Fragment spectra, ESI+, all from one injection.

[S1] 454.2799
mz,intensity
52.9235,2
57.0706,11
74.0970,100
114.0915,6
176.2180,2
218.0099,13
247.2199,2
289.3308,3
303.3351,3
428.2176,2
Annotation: By mass alone: 114.0915 C6H12NO+, 74.0970 C4H12N+. tR 421 s.

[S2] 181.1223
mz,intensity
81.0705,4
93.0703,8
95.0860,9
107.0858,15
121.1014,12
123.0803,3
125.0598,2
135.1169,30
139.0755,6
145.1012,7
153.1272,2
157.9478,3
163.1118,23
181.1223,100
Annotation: Likely Dihydroactinidiolide, CC1(C)CCCC2(C)OC(=O)C=C12 (C11H16O2, [M+H]+). Likely class: Benzofurans. tR 422 s.
Structure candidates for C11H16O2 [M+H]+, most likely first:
  83% Dihydroactinidiolide, CC1(C)CCCC2(C)OC(=O)C=C12
  17% something else
Peak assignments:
  81.0705 = C6H9+
  93.0703 = C7H9+ (loss of C4H8O2)
  95.0860 = C7H11+ (loss of C4H6O2)
  107.0858 = C8H11+ (loss of C3H6O2)
  121.1014 = C9H13+ (loss of C2H4O2)
  123.0803 = C8H11O+ (loss of C3H6O)
  125.0598 = C7H9O2+ (loss of C4H8)
  135.1169 = C10H15+ (loss of CH2O2)
  139.0755 = C8H11O2+ (loss of C3H6)
  145.1012 = C11H13+ (loss of 2 H2O)
  153.1272 = C10H17O+ (loss of CO)
  163.1118 = C11H15O+ (loss of H2O)
  181.1223 = C11H17O2+ (precursor)

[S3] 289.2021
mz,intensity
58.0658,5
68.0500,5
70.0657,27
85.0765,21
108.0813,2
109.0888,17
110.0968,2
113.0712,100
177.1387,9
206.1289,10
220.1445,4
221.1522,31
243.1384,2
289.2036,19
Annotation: By mass alone: 113.0712 C5H9N2O+, 85.0765 C4H9N2+, 70.0657 C4H8N+, 68.0500 C4H6N+, 58.0658 C3H8N+. Possible markers: 70.0657 (proline immonium). tR 422 s.

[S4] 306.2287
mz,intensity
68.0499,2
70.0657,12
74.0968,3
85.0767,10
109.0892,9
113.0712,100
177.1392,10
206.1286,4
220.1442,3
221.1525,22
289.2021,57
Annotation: Best ion formula, uncertain: C16H28N5O+. tR 423 s.
Peak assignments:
  70.0657 = C4H8N+
  85.0767 = C4H9N2+
  113.0712 = C5H9N2O+
  177.1392 = C11H17N2+
  221.1525 = C12H19N3O+•

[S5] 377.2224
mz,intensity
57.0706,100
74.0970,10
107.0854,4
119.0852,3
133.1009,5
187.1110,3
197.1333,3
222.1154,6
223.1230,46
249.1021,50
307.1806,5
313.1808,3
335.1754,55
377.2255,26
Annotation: Best ion formula, uncertain: C24H29N2O2+. tR 425 s.
Peak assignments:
  57.0706 = C4H9+
  74.0970 = C4H12N+
  133.1009 = C10H13+
  223.1230 = C15H15N2+
  307.1806 = C20H23N2O+ (loss of C4H6O)
  377.2255 = C24H29N2O2+ (precursor)

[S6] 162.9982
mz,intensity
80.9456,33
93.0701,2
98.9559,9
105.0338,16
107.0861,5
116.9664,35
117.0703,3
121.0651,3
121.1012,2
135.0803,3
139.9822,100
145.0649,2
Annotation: Likely inorganic or metal-containing ion. A better scan would help confirm this. tR 426 s.

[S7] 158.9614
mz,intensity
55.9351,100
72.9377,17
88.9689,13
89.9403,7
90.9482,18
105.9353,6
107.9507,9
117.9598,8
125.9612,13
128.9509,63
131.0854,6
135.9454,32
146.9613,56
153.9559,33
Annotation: Likely inorganic or metal-containing ion. tR 426 s.

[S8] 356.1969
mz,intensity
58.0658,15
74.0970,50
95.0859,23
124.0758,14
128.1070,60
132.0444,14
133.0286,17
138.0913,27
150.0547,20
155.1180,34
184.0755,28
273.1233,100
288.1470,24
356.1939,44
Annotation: Best ion formula, uncertain: C20H26N3O3+. tR 426 s.
Peak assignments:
  58.0658 = C3H8N+
  74.0970 = C4H12N+
  95.0859 = C7H11+
  124.0758 = C7H10NO+
  128.1070 = C7H14NO+
  132.0444 = C8H6NO+
  133.0286 = C8H5O2+
  138.0913 = C8H12NO+
  150.0547 = C8H8NO2+
  155.1180 = C8H15N2O+
  184.0755 = C12H10NO+
  288.1470 = C16H20N2O3+•
  356.1939 = C20H26N3O3+ (precursor)

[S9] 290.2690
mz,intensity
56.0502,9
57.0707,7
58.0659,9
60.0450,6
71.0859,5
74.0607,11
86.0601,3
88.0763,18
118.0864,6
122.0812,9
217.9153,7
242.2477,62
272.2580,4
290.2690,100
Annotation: Ion C16H36NO3+, likely [M+H]+ of C16H35NO3; structure open. Likely class: Organonitrogen compounds. tR 428 s.
Structure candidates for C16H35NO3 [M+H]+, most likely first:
  49% N,N-bis(2-hydroxyethyl)dodecan-1-amine oxide, CCCCCCCCCCCC[N+]([O-])(CCO)CCO
  51% something else
Peak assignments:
  56.0502 = C3H6N+
  57.0707 = C4H9+
  58.0659 = C3H8N+
  60.0450 = C2H6NO+
  71.0859 = C5H11+
  74.0607 = C3H8NO+
  86.0601 = C4H8NO+
  88.0763 = C4H10NO+
  118.0864 = C5H12NO2+
  122.0812 = C4H12NO3+
  242.2477 = C15H32NO+ (loss of CH4O2)
  290.2690 = C16H36NO3+ (precursor)

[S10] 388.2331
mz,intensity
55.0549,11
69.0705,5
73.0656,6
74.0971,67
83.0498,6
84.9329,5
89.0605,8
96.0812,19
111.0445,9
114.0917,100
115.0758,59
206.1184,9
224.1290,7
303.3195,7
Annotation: Ion C19H34NO7+, likely [M+H]+ of C19H33NO7; structure open. tR 429 s.
Peak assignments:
  55.0549 = C4H7+
  69.0705 = C5H9+
  73.0656 = C4H9O+
  74.0971 = C4H12N+
  83.0498 = C5H7O+
  89.0605 = C4H9O2+
  96.0812 = C6H10N+
  111.0445 = C6H7O2+
  114.0917 = C6H12NO+
  115.0758 = C6H11O2+
  206.1184 = C12H16NO2+
  224.1290 = C12H18NO3+

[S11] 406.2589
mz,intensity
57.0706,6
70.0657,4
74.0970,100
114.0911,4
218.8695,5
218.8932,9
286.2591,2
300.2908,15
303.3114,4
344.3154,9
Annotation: Best ion formula, uncertain: C23H36NO5+. This ion alone may not settle the call. tR 430 s.
Peak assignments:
  57.0706 = C4H9+
  74.0970 = C4H12N+

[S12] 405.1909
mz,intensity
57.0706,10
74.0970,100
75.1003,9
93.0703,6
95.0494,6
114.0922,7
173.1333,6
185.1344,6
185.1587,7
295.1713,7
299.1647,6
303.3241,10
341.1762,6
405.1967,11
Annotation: The ion is C22H29O7+. A better scan would help confirm this. Much of the strong signal is not assigned to this ion. tR 431 s.

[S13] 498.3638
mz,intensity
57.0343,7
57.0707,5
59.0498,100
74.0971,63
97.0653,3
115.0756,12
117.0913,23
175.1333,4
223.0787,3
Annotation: Best ion formula, uncertain: C24H52NO9+. This spectrum alone may not be enough to confirm it. tR 432 s.
Peak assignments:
  57.0343 = C3H5O+
  57.0707 = C4H9+
  59.0498 = C3H7O+
  115.0756 = C6H11O2+
  117.0913 = C6H13O2+

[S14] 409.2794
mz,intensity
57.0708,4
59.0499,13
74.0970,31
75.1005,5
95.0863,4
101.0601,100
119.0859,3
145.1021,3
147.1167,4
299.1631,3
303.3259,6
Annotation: Best ion formula, uncertain: C20H41O8+. tR 432 s.
Peak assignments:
  59.0499 = C3H7O+
  95.0863 = C7H11+
  101.0601 = C5H9O2+

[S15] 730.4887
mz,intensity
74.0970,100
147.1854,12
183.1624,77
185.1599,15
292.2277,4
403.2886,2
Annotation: By mass alone: 74.0970 C4H12N+. Candidate ion formulas, none certain: C42H68NO9+ 0.63. If right, neutral C42H67NO9, [M+H]+. tR 433 s.

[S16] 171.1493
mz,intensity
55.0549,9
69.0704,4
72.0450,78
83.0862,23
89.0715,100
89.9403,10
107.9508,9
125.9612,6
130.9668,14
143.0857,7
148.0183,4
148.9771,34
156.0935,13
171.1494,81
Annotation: Ion C9H19N2O+, likely [M+H]+ of C9H18N2O; structure open. tR 434 s.
Structure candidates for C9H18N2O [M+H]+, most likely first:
  50% 3-Cyclohexyl-1,1-dimethylurea, CN(C)C(=O)NC1CCCCC1
  50% something else
Peak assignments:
  55.0549 = C4H7+
  72.0450 = C3H6NO+ (loss of C6H13N)
  83.0862 = C6H11+ (loss of C3H8N2O)
  89.0715 = C3H9N2O+ (loss of C6H10)
  171.1494 = C9H19N2O+ (precursor)

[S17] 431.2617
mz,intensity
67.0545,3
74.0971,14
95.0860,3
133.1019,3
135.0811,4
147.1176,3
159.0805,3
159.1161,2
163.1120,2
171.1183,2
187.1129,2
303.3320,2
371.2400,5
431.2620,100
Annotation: Best ion formula, uncertain: C20H40NaO8+. This ion alone may not settle the call. tR 434 s.
Peak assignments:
  67.0545 = C5H7+
  95.0860 = C7H11+
  133.1019 = C10H13+
  135.0811 = C9H11O+
  147.1176 = C11H15+
  159.0805 = C11H11O+
  163.1120 = C11H15O+
  171.1183 = C13H15+
  187.1129 = C13H15O+
  431.2620 = C20H40NaO8+ (precursor)

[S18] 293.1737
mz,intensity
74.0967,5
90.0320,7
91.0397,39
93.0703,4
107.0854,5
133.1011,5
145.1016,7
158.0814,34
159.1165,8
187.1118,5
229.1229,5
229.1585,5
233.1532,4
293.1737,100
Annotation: Mass differences fit C2H4O2 to 233.1532, CH2O2 + H2O to 229.1585. By mass alone: 145.1016 C11H13+, 107.0854 C8H11+, 93.0703 C7H9+, 91.0397 C3H7O3+, 74.0967 C4H12N+. tR 436 s.

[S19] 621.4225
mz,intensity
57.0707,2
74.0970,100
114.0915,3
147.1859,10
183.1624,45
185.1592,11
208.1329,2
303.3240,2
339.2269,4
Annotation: By mass alone: 74.0970 C4H12N+. Candidate ion formulas, none certain: C33H57N4O7+ 0.14. tR 436 s.

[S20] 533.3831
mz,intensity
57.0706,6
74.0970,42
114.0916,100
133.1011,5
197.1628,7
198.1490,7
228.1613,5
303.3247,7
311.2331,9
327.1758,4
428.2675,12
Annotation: By mass alone: 114.0916 C6H12NO+, 74.0970 C4H12N+. tR 437 s.

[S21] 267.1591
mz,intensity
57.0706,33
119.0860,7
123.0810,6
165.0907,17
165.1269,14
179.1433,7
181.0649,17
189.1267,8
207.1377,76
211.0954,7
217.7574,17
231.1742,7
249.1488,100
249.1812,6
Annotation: Ion C15H23O4+, likely [M+H]+ of C15H22O4; structure open. tR 440 s.
Peak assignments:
  57.0706 = C4H9+
  119.0860 = C9H11+
  123.0810 = C8H11O+
  165.0907 = C10H13O2+
  179.1433 = C12H19O+ (loss of C3H4O3)
  207.1377 = C13H19O2+ (loss of C2H4O2)
  249.1488 = C15H21O3+ (loss of H2O)

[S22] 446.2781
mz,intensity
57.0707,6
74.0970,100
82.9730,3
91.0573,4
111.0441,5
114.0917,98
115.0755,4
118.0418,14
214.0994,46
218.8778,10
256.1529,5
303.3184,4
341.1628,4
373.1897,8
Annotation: By mass alone: 114.0917 C6H12NO+, 74.0970 C4H12N+. tR 441 s.

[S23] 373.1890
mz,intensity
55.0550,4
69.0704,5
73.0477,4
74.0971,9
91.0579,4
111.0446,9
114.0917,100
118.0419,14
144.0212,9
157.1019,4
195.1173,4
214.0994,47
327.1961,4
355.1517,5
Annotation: By mass alone: 114.0917 C6H12NO+, 111.0446 C6H7O2+, 74.0971 C4H12N+. tR 443 s.

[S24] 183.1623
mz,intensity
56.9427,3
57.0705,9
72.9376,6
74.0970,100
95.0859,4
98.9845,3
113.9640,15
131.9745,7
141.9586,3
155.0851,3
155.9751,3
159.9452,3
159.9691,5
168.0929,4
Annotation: By mass alone: 74.0970 C4H12N+. tR 443 s.

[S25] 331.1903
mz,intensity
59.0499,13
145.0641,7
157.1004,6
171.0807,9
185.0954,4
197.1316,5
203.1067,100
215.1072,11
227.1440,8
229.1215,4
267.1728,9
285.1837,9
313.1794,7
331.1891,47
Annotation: [M+H]+ of C20H26O4; best candidate, uncertain: 15-Hydroxy-7-oxodehydroabietic acid, CC(C)(O)c1ccc2c(c1)C(=O)CC1C(C)(C(=O)O)CCCC21C. tR 444 s.
Structure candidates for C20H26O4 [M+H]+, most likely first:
  52% 15-Hydroxy-7-oxodehydroabietic acid, CC(C)(O)c1ccc2c(c1)C(=O)CC1C(C)(C(=O)O)CCCC21C
  48% something else
Peak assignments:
  59.0499 = C3H7O+
  171.0807 = C12H11O+
  203.1067 = C13H15O2+
  215.1072 = C14H15O2+
  227.1440 = C16H19O+
  331.1891 = C20H27O4+ (precursor)

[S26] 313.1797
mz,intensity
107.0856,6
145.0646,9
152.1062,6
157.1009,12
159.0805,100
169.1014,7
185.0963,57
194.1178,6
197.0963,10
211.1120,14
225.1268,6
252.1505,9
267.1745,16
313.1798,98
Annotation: Ion C20H25O3+, likely [M+H]+ of C20H24O3; structure open. tR 445 s.
Structure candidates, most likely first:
  9% C=C(C)c1ccc2c(c1)C(=O)CC1C(C)(C(=O)O)CCCC21C as [M+H]+ (in silico)
  8% 15-Hydroxy-7-oxodehydroabietic acid, CC(C)(O)c1ccc2c(c1)C(=O)CC1C(C)(C(=O)O)CCCC21C as [M+H-H2O]+
  83% something else
Peak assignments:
  107.0856 = C8H11+
  145.0646 = C10H9O+
  157.1009 = C12H13+
  159.0805 = C11H11O+
  169.1014 = C13H13+
  185.0963 = C13H13O+
  197.0963 = C14H13O+
  211.1120 = C15H15O+
  267.1745 = C19H23O+ (loss of CH2O2)
  313.1798 = C20H25O3+ (precursor)

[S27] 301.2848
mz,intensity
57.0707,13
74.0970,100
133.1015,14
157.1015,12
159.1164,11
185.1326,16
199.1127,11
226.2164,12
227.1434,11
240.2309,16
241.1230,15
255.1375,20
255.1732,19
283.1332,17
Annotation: Best ion formula, uncertain: C17H37N2O2+. A better scan would help confirm this. tR 445 s.

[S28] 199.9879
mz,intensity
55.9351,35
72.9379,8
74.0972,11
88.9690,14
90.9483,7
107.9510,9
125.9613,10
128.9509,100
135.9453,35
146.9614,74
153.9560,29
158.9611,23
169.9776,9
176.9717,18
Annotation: Likely inorganic or metal-containing ion. tR 445 s.

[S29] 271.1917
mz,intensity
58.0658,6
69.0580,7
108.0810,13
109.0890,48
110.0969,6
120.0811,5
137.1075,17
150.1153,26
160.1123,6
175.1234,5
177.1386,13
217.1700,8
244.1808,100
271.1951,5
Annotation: Mass differences fit HCN to 244.1808. By mass alone: 160.1123 C11H14N+, 137.1075 C8H13N2+, 120.0811 C8H10N+, 110.0969 C7H12N+, 108.0810 C7H10N+. tR 446 s.

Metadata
Source given for the study: environmental samples
MS platform: Q Exactive HF
Preparation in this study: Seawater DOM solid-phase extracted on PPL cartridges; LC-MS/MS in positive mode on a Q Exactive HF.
Sample metadata: method: LC-MS/MS positive mode, Q Exactive HF; setting: ocean cast 43; extract: PPL solid-phase extraction; material: seawater dissolved organic matter
Project: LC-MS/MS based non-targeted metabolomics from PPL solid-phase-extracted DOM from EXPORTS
